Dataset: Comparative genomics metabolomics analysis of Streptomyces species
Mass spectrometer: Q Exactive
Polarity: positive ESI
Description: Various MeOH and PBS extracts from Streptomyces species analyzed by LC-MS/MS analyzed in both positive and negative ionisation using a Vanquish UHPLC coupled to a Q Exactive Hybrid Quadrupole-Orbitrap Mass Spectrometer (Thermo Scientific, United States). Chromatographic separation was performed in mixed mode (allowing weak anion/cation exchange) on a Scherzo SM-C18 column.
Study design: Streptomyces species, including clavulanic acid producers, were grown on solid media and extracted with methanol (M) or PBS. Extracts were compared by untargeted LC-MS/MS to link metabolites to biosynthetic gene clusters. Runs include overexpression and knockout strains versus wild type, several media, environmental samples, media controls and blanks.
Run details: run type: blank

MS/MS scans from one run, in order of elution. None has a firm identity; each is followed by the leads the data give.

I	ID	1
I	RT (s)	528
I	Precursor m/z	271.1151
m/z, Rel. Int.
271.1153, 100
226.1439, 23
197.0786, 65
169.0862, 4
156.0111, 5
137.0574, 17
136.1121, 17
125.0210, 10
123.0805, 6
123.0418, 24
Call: Best ion formula, uncertain: C11H20NaO6+. The call may need more than this one scan.
Annotated peaks: 271.1153 C11H20NaO6+ (precursor); 197.0786 C8H14NaO4+ (C3H6O2 lost); 169.0862 C9H13O3+; 137.0574 C6H10NaO2+; 125.0210 C4H6NaO3+; 123.0805 C8H11O+; 123.0418 C5H8NaO2+

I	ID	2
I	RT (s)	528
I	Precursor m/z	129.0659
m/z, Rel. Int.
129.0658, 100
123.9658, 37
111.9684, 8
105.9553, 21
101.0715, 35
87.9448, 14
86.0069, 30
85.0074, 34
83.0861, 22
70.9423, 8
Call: Best ion formula, uncertain: C5H9N2O2+. The call may need more than this one scan. Some main peaks are unassigned, so the spectrum may be mixed.

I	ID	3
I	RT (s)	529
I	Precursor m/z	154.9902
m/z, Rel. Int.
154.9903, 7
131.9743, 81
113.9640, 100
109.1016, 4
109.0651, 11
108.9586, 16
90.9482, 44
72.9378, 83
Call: Reads as inorganic or metal-containing ion.

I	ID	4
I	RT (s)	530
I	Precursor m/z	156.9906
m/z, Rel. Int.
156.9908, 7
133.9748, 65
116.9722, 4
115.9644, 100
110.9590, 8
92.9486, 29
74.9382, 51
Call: Reads as inorganic or metal-containing ion.

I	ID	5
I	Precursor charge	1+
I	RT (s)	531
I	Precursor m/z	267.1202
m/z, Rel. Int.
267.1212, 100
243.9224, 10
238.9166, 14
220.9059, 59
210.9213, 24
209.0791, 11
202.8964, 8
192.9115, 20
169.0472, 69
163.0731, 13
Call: Ion formula C12H20NaO5+; adduct and structure open. This scan alone may not settle the call.

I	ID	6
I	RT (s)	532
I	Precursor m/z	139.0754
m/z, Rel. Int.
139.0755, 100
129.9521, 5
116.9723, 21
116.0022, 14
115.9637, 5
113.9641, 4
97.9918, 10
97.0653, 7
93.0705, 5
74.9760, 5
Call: Best ion formula, uncertain: C8H11O2+.

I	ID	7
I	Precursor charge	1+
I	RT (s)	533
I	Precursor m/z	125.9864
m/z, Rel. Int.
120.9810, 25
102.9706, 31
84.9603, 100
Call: Probably not a sample metabolite as such: calcium adduct ion, CaC3H4NO2+.

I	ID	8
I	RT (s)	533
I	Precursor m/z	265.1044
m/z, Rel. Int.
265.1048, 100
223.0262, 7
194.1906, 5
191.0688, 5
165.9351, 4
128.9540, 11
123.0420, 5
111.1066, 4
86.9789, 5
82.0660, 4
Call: Best ion formula, uncertain: C12H18NaO5+. Another ion of the same compound would help confirm this.

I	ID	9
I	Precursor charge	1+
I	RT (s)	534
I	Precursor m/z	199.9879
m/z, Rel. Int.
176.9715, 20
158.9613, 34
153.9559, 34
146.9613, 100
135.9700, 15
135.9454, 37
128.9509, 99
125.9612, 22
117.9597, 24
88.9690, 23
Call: Reads as inorganic or metal-containing ion.

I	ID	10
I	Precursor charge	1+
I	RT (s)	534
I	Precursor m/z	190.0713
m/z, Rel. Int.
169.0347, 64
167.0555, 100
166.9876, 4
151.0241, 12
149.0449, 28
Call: Reads as siloxane background ion.

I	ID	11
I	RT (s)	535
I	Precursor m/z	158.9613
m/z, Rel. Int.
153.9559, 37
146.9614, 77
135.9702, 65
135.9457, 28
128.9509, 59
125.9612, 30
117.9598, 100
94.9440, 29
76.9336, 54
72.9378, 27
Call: Reads as inorganic or metal-containing ion.

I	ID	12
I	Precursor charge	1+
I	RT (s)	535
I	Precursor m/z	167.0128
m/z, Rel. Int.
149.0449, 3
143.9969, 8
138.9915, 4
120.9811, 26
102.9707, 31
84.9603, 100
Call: Reads as inorganic or metal-containing ion.

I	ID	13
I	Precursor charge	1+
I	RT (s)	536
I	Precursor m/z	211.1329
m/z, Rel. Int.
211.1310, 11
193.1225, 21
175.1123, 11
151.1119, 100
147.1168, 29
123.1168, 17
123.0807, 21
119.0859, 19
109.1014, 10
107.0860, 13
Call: Ion C12H19O3+, likely [M+H]+ of C12H18O3; structure open.
Annotated peaks: 193.1225 C12H17O2+ (H2O lost); 175.1123 C12H15O+ (2 H2O lost); 151.1119 C10H15O+ (C2H4O2 lost); 147.1168 C11H15+ (CH2O2 + H2O lost); 123.1168 C9H15+ (C3H4O3 lost); 123.0807 C8H11O+ (C4H8O2 lost); 119.0859 C9H11+ (C3H8O3 lost); 109.1014 C8H13+; 107.0860 C8H11+

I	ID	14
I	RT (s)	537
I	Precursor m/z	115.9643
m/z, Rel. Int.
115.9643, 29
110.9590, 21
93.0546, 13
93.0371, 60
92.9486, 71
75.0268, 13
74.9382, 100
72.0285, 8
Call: Reads as inorganic or metal-containing ion.

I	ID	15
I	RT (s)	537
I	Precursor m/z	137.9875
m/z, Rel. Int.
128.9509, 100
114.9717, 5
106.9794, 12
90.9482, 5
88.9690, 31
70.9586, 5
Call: Reads as inorganic or metal-containing ion.

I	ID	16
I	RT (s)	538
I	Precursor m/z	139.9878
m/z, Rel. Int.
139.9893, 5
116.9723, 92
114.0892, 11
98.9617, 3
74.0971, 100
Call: Reads as inorganic or metal-containing ion.

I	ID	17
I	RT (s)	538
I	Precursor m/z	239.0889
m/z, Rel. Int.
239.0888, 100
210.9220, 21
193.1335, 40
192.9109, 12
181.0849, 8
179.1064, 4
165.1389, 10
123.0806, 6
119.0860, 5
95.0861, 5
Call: Best ion formula, uncertain: C10H16NaO5+. Another ion of the same compound would help confirm this.

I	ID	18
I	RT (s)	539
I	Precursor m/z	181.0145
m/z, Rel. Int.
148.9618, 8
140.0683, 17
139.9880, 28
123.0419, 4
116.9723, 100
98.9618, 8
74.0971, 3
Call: Reads as inorganic or metal-containing ion.

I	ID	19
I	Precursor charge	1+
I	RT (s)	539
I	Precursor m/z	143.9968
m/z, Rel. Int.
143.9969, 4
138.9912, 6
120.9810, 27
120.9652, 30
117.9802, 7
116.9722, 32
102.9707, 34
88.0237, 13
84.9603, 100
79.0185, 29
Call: Reads as inorganic or metal-containing ion.

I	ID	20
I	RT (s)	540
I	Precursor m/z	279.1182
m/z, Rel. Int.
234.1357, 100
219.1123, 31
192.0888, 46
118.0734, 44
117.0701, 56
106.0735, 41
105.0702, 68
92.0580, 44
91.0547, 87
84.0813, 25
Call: Unassigned.

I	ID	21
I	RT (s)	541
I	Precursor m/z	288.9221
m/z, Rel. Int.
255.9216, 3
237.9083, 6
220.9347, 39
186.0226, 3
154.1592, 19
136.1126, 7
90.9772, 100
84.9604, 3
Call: Reads as inorganic or metal-containing ion.

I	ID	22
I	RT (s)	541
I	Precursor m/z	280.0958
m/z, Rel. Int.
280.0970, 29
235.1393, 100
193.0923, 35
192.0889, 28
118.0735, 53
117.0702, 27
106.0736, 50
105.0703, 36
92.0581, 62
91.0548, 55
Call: Not annotated.

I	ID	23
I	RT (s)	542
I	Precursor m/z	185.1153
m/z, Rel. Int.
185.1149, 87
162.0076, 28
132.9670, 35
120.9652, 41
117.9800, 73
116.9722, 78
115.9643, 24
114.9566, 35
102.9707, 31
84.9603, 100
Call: Unknown.

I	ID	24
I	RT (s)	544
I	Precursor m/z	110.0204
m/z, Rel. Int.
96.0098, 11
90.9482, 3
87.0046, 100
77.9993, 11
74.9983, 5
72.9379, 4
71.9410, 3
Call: Probably not a sample metabolite as such: magnesium adduct ion, MgC2H4N3O+.

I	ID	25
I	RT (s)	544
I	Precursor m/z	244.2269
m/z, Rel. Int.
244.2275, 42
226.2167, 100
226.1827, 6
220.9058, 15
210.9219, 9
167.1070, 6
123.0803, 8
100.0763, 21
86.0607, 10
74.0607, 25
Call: Ion C14H30NO2+, likely [M+H]+ of C14H29NO2; structure open.
Annotated peaks: 244.2275 C14H30NO2+ (precursor); 226.2167 C14H28NO+ (H2O lost); 123.0803 C8H11O+; 100.0763 C5H10NO+; 86.0607 C4H8NO+; 74.0607 C3H8NO+

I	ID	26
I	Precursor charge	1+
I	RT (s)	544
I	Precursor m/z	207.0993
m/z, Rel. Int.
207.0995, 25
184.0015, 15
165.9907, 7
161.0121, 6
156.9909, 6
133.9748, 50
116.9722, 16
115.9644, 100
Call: Best ion formula, uncertain: C10H16NaO3+. This scan alone may not settle the call. Some main peaks are unassigned, so the spectrum may be mixed.

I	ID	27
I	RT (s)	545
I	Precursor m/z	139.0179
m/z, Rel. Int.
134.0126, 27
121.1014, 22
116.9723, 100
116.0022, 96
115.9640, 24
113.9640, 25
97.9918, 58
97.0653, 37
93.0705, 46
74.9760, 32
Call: Unknown.

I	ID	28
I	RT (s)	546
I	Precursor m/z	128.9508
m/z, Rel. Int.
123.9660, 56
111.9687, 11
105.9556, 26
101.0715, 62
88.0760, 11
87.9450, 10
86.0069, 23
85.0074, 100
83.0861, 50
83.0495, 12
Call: No confident match or formula.

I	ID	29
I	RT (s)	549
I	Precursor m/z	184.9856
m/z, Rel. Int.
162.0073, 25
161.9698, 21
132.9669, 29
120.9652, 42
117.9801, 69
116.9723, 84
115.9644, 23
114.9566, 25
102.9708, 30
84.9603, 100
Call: Reads as inorganic or metal-containing ion.

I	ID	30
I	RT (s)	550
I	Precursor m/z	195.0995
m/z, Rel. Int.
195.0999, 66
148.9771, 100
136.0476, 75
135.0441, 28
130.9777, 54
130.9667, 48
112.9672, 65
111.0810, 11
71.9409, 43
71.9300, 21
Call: Best ion formula, uncertain: C9H16NaO3+. The call may need more than this one scan. Some main peaks are unassigned, so the spectrum may be mixed.

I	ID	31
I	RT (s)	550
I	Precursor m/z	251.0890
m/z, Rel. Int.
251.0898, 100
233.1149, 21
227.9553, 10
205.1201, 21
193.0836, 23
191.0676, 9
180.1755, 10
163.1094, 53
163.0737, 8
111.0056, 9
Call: Best ion formula, uncertain: C11H16NaO5+.
Annotated peaks: 251.0898 C11H16NaO5+ (precursor); 193.0836 C9H14NaO3+ (C2H2O2 lost); 163.1094 C9H16NaO+ (C2O4 lost); 163.0737 C8H12NaO2+ (C3H4O3 lost); 111.0056 C3H4NaO3+

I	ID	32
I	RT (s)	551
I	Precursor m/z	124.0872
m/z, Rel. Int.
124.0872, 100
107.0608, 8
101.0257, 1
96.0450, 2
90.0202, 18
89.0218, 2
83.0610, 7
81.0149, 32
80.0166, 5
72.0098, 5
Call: Best ion formula, uncertain: C6H10N3+.

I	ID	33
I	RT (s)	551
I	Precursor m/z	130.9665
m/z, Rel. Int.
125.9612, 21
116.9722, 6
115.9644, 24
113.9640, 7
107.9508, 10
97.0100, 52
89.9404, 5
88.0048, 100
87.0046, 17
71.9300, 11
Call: Probably not a sample metabolite as such: iron adduct ion, FeC2H5NO2+. This scan alone may not settle the call.

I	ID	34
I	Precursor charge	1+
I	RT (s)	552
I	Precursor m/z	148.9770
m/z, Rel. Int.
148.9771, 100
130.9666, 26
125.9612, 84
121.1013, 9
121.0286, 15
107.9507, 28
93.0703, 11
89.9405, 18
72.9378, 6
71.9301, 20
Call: Probably not a sample metabolite as such: iron adduct ion, FeC2H7NO3+.
